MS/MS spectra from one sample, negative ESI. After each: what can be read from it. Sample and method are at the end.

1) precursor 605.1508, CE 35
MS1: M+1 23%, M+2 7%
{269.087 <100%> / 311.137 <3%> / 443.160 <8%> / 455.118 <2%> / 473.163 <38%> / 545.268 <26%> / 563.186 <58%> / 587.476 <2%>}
Ion formula probably C28H29O15-. A better scan would help confirm this. Some main peaks are unassigned, so the spectrum may be mixed. RT 86.7 min.

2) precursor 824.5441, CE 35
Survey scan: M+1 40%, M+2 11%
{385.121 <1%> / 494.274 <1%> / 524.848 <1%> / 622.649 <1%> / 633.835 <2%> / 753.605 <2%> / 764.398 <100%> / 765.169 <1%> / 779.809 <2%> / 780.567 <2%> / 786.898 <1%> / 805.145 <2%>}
Ion formula probably C45H79NO10P-. A better scan would help confirm this. Some main peaks are unassigned, so the spectrum may be mixed. RT 86.1 min.

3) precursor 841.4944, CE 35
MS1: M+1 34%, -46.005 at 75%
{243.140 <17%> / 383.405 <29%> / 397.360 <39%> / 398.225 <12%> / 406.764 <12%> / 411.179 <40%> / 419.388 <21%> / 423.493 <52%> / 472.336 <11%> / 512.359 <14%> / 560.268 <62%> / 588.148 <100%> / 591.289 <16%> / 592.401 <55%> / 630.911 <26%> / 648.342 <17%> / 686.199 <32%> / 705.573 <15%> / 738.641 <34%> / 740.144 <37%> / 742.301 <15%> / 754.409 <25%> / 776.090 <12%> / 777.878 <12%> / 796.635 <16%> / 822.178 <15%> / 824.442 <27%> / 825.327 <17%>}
Ion formula probably C44H73O15-. Another ion of the same compound would help confirm this. Some main peaks are unassigned, so the spectrum may be mixed. RT 86.0 min.

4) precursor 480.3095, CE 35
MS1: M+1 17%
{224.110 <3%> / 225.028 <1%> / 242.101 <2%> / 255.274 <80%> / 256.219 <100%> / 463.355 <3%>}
Ion formula probably C23H47NO7P-. A better scan would help confirm this. RT 86.7 min.
Peak assignments: 256.219 C19H28-•
Candidates for C23H48NO7P [M-H]-, with the chance of each: CCCCCCCCCCCCCCCC(=O)OCC(O)COP(=O)(O)OCCN(C)C 7% | CCCCCCCCCCCCCCCC(=O)OC(COCC)COP(=O)(O)OCCN 4% | none of these 89%

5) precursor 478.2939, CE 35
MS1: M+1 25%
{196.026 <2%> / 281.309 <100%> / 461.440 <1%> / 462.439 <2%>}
A weak lead: LPE 18:1, C23H46NO7P, [M-H]-. A better scan would help confirm this. RT 86.1 min.

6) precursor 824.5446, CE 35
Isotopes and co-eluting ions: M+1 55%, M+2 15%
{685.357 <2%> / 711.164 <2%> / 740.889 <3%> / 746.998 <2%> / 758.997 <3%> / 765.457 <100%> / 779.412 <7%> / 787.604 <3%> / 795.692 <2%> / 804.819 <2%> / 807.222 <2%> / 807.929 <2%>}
Ion formula probably C45H79NO10P-. A better scan would help confirm this. RT 86.3 min.

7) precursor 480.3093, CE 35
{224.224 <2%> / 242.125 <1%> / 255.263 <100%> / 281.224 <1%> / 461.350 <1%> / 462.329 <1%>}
Ion formula probably C23H47NO7P-. Some main peaks are unassigned, so the spectrum may be mixed. The spectrum may be mixed. RT 86.6 min.

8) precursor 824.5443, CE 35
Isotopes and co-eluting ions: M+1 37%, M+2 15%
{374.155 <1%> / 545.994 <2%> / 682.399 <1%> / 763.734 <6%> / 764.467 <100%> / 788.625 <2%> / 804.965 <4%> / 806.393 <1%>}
Ion formula probably C45H79NO10P-. RT 86.6 min.
Peak assignments: 764.467 C42H69O10P-•

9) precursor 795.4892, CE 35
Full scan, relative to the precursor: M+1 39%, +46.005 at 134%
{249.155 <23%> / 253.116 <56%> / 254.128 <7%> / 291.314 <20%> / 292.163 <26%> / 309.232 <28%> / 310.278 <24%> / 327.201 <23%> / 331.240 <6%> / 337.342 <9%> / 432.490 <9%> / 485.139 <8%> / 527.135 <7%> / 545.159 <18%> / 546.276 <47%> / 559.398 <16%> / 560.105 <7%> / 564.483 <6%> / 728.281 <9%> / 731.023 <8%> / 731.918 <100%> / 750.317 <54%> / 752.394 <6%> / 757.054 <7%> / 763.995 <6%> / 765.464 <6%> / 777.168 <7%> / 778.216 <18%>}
Ion formula probably C43H71O13-. A better scan would help confirm this. Some main peaks are unassigned, so the spectrum may be mixed. RT 86.0 min.

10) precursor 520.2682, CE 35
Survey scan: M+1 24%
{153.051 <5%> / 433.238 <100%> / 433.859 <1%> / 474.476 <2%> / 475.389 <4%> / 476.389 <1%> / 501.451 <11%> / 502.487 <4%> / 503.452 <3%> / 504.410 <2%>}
A weak lead: LPS 18:2, C24H44NO9P, [M-H]-. RT 87.1 min.
Peak assignments: 433.238 C21H38O7P- loss of C3H5NO2

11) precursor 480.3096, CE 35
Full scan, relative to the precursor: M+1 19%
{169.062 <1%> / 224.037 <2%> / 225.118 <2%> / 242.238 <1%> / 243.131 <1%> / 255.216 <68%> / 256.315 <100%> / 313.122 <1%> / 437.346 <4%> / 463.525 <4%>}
Ion formula probably C23H47NO7P-. A better scan would help confirm this. Some main peaks are unassigned, so the spectrum may be mixed. RT 86.7 min.

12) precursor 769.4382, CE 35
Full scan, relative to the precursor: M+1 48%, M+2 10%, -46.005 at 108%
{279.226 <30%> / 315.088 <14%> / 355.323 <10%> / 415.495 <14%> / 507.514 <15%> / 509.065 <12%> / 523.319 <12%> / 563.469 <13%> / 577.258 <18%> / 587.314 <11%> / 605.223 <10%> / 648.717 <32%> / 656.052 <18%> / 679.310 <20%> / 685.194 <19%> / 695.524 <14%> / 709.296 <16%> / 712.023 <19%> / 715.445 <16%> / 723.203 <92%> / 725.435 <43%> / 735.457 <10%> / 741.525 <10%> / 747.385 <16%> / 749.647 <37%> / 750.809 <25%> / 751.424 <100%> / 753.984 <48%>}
Ion formula probably C40H65O14-. Some main peaks are unassigned, so the spectrum may be mixed. RT 86.7 min.

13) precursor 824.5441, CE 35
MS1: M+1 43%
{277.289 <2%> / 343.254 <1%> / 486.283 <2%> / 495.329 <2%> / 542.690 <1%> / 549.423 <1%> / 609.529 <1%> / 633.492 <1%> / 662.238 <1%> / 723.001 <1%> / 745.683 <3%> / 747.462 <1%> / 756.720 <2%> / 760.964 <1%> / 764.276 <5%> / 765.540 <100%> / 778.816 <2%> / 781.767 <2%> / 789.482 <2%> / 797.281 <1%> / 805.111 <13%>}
Ion formula probably C45H79NO10P-. RT 86.0 min.

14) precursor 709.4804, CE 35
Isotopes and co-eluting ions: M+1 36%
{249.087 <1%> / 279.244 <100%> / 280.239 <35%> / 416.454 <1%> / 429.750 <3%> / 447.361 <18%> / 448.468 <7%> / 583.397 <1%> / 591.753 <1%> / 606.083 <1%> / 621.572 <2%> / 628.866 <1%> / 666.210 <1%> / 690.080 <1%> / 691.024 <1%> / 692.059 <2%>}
Ion formula probably C40H70O8P-. A better scan would help confirm this. RT 86.5 min.

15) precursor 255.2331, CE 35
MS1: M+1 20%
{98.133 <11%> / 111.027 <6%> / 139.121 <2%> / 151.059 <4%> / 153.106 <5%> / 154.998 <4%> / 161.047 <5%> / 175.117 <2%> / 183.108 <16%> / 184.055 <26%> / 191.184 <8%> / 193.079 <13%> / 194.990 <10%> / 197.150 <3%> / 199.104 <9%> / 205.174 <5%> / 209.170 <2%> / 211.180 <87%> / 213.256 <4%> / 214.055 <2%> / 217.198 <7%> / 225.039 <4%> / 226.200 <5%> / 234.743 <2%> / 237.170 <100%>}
Ion formula probably C16H31O2-. Some main peaks are unassigned, so the spectrum may be mixed. RT 86.9 min.

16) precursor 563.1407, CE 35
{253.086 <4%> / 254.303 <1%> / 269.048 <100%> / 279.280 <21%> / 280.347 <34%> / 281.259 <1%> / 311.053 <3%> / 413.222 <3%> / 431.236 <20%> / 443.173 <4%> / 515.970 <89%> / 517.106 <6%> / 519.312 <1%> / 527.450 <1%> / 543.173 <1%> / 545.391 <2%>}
Ion formula probably C26H27O14-. Some main peaks are unassigned, so the spectrum may be mixed. The spectrum may be mixed. RT 86.3 min.

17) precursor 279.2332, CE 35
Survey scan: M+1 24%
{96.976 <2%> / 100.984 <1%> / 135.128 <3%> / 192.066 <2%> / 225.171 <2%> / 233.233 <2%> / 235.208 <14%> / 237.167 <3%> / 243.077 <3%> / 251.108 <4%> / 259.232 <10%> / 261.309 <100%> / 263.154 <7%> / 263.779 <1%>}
Ion formula probably C18H31O2-. Some main peaks are unassigned, so the spectrum may be mixed. RT 86.2 min.

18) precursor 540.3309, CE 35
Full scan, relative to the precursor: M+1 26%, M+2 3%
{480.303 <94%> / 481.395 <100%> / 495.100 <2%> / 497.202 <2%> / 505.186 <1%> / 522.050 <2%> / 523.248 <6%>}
Ion formula probably C25H51NO9P-. Some main peaks are unassigned, so the spectrum may be mixed. RT 86.5 min.

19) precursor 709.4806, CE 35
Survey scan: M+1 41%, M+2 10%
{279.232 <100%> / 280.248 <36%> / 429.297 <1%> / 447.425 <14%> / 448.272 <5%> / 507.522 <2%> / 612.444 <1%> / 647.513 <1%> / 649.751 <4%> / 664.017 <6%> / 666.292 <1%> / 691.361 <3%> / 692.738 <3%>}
Likely CCCCCC=CCC=CCCCCCCCC(=O)OCC(COP(=O)(O)OC)OC(=O)CCCCCCCC=CCC=CCCCCC or a close isomer (C40H71O8P, [M-H]-). RT 87.0 min.
Peak assignments: 279.232 C18H31O2-
Candidates for C40H71O8P [M-H]-, with the chance of each: CCCCC=CCC=CCCCCCCCC(=O)OCC(COP(=O)(O)OCC)OC(=O)CCCCCCCC=CCC=CCCCCC 11% | CCCCCC=CCC=CCCCCCCCC(=O)OCC(COP(=O)(O)OC)OC(=O)CCCCCCCC=CCC=CCCCCC 5% | CCCC=CCC=CCCCCCCCC(=O)OCC(COP(=O)(O)OCCC)OC(=O)CCCCCCCC=CCC=CCCCCC 4% | none of these 80%

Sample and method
Listed for the study as a whole: Petroselinum crispum, blank sample
Instrument: LTQ-FT (Thermo Fisher Scientific)
Run details: treatment: greenhouse grown; cultivar: Paramount; tissue: shoot
Dataset: LC-MS analysis of parsley
Repository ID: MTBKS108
